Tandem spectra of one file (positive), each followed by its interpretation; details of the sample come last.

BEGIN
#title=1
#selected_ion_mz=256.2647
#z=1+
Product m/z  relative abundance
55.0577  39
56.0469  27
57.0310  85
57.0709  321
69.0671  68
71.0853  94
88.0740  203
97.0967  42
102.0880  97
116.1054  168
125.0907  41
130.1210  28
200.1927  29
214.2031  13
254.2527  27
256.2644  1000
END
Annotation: Ion formula C16H34NO+; adduct and structure open. This scan alone may not settle the call. RT = 1708 s

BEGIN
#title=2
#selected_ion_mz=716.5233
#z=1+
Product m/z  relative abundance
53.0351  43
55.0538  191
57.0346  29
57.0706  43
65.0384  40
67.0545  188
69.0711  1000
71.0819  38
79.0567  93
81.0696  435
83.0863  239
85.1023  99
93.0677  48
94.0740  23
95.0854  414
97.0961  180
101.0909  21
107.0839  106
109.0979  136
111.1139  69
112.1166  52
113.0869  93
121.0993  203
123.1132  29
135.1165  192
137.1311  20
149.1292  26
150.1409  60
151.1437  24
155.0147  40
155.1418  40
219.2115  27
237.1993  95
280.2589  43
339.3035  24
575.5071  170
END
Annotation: Ion formula C39H75NO8P+; adduct and structure open. This scan alone may not settle the call. RT = 1711 s

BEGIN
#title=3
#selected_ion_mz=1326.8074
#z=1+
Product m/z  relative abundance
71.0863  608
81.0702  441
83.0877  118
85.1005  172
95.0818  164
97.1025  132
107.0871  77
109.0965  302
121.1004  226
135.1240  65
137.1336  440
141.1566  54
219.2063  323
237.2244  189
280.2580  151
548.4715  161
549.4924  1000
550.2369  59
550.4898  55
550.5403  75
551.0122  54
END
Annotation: Small ions: 121.1004 C9H13+, 85.1005 C6H13+, 81.0702 C6H9+, 71.0863 C5H11+. RT = 1712 s

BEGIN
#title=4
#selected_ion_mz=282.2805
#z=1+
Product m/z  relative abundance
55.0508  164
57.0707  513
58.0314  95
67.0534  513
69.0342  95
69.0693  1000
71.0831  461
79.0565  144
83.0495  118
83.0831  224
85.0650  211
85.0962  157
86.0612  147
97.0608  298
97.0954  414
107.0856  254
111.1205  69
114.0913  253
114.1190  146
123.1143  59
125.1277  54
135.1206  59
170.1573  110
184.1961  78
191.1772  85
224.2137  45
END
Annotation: C18H36NO+; most likely C18H35NO as [M+H]+. No structure assigned. (p = 0.90). RT = 1716 s.
Assigned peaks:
- 57.0707: C4H9+
- 67.0534: C5H7+
- 69.0342: C4H5O+
- 69.0693: C5H9+
- 83.0495: C5H7O+ (C13H29N lost)
- 85.0650: C5H9O+ (C13H27N lost)
- 107.0856: C8H11+ (C10H25NO lost)
- 114.0913: C6H12NO+ (C12H24 lost)

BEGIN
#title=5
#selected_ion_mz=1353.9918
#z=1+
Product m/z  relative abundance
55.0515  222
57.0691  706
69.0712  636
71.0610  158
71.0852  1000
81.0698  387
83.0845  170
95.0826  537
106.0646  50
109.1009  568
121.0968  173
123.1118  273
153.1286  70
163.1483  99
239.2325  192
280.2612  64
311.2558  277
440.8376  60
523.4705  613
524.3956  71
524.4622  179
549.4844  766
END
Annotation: Small ions: 163.1483 C12H19+, 109.1009 C8H13+, 83.0845 C6H11+, 81.0698 C6H9+, 71.0852 C5H11+, 71.0610 C3H7N2+, 57.0691 C4H9+. RT = 1720 s

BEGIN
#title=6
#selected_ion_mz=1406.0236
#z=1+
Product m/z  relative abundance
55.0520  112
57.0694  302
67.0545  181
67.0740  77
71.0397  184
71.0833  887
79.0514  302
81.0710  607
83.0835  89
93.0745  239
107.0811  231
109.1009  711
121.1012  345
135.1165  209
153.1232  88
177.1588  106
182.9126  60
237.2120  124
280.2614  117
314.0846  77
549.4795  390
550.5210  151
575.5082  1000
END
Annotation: Ion formula C74H148N2NaO16P2+; adduct and structure open. Another ion of the same compound would help confirm this. RT = 1720 s

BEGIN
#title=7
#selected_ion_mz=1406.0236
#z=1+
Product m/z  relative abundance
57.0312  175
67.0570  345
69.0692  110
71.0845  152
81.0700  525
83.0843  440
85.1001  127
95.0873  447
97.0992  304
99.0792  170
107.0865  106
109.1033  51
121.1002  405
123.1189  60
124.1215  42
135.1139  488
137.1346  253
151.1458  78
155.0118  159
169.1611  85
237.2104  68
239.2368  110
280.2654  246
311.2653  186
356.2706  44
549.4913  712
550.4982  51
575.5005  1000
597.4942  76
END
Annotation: Ion formula C74H148N2NaO16P2+; adduct and structure open. Another ion of the same compound would help confirm this. RT = 1722 s

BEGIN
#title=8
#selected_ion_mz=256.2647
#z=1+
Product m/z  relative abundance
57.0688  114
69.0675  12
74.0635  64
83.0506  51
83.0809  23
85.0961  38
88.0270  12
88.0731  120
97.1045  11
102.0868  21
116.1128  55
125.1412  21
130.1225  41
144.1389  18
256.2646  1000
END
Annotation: Ion formula C16H34NO+; adduct and structure open. RT = 1723 s

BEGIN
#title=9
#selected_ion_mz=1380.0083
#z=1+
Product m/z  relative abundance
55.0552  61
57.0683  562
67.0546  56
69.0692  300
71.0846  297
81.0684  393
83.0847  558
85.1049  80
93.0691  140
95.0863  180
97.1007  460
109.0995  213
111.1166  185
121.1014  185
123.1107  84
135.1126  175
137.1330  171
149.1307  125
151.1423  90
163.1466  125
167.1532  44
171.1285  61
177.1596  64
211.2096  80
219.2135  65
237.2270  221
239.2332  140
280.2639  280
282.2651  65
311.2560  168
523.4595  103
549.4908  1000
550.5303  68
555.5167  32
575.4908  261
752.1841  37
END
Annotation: Ion formula C74H145N2O16P2+; adduct and structure open. Likely class: Glycerophospholipids. Another ion of the same compound would help confirm this. (p = 0.98). RT = 1723 s.
Assigned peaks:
- 55.0552: C4H7+
- 67.0546: C5H7+
- 69.0692: C5H9+
- 71.0846: C5H11+
- 83.0847: C6H11+
- 93.0691: C7H9+
- 95.0863: C7H11+
- 97.1007: C7H13+
- 111.1166: C8H15+
- 121.1014: C9H13+
- 135.1126: C5H15N2O2+
- 137.1330: C10H17+
- 163.1466: C12H19+
- 167.1532: C10H19N2+
- 177.1596: C8H21N2O2+
- 280.2639: C18H34NO+
- 311.2560: C19H35O3+

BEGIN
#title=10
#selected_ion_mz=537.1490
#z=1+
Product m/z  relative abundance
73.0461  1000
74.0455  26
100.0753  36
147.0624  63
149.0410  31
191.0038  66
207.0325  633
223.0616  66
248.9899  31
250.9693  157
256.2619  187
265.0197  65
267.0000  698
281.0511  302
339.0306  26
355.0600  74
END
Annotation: Likely siloxane background ion. (p = 0.95). RT = 1725 s

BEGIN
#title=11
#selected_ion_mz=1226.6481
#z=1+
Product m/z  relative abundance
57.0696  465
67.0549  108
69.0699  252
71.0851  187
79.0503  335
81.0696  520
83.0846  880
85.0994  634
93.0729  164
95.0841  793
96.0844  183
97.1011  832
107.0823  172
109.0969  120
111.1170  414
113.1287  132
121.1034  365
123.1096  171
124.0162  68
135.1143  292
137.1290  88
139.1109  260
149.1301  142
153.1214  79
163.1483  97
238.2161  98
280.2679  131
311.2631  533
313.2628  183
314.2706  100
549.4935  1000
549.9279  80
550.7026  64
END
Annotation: Small ions: 163.1483 C12H19+, 111.1170 C8H15+, 97.1011 C7H13+, 83.0846 C6H11+, 81.0696 C6H9+, 71.0851 C5H11+, 69.0699 C5H9+, 67.0549 C5H7+, 57.0696 C4H9+. RT = 1727 s

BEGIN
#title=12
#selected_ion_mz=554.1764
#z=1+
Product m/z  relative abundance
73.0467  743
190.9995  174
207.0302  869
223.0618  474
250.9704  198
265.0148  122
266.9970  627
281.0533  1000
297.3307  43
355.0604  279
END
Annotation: Likely siloxane background ion. (p = 0.95). RT = 1733 s

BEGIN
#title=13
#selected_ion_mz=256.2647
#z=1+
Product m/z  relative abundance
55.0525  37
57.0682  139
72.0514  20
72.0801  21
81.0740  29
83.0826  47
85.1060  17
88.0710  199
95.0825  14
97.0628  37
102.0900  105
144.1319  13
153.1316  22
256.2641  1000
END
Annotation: Ion formula C16H34NO+; adduct and structure open. This scan alone may not settle the call. RT = 1734 s

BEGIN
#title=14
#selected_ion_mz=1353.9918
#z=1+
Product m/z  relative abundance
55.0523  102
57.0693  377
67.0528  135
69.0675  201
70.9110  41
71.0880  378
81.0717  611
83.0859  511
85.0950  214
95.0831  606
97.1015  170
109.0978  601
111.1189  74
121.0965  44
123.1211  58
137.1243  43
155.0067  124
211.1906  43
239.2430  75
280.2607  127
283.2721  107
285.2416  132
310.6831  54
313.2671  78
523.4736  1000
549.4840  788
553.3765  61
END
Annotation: Small ions: 97.1015 C7H13+, 83.0859 C6H11+, 57.0693 C4H9+. RT = 1735 s

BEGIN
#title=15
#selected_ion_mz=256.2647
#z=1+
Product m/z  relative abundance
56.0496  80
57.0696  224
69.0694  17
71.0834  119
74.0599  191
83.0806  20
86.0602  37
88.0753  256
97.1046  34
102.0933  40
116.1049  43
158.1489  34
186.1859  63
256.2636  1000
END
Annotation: Likely Palmitamide, CCCCCCCCCCCCCCCC(N)=O or a close isomer (C16H33NO, [M+H]+). Likely class: Fatty Acyls. (p = 0.84). RT = 1736 s.
Assigned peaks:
- 56.0496: C3H6N+
- 57.0696: C4H9+ (C12H25NO lost)
- 69.0694: C5H9+ (C11H25NO lost)
- 74.0599: C3H8NO+ (C13H26 lost)
- 86.0602: C4H8NO+ (C12H26 lost)
- 88.0753: C4H10NO+ (C12H24 lost)
- 186.1859: C11H24NO+ (C5H10 lost)
- 256.2636: C16H34NO+ precursor
Structure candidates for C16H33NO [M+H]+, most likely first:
- Palmitamide, CCCCCCCCCCCCCCCC(N)=O, p=0.84
- something else, p=0.16

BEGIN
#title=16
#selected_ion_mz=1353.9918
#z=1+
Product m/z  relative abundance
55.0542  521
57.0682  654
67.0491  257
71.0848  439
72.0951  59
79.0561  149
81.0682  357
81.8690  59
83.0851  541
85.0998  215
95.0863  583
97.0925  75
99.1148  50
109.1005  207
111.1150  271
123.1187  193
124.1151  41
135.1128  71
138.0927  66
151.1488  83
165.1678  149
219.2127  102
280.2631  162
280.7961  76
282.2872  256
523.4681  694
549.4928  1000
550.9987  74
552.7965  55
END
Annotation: Small ions: 151.1488 C11H19+, 109.1005 C8H13+, 95.0863 C7H11+, 85.0998 C6H13+, 83.0851 C6H11+, 71.0848 C5H11+, 55.0542 C4H7+. RT = 1745 s

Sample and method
Species: Vibrio cholerae
Acquired on: 6530A Q-TOF LC/MS
Preparation in this study: Cells washed with PBS, extracted with methanol:acetonitrile:ethyl acetate (1:1:1) by sonication, resuspended in water:acetonitrile 80:20. Nano-LC C18 with Q-TOF 6530 in positive mode, data-dependent MS2.
Medium: Lysogeny Broth
Strain: O1 El Tor A1552 smooth variant
Data set: Vibrio cholerae in planktonic and biofilm growth modes exposed to Ag nanoparticles
Keywords: vibrio cholerae, silver nanoparticles, planktonic, biofilm
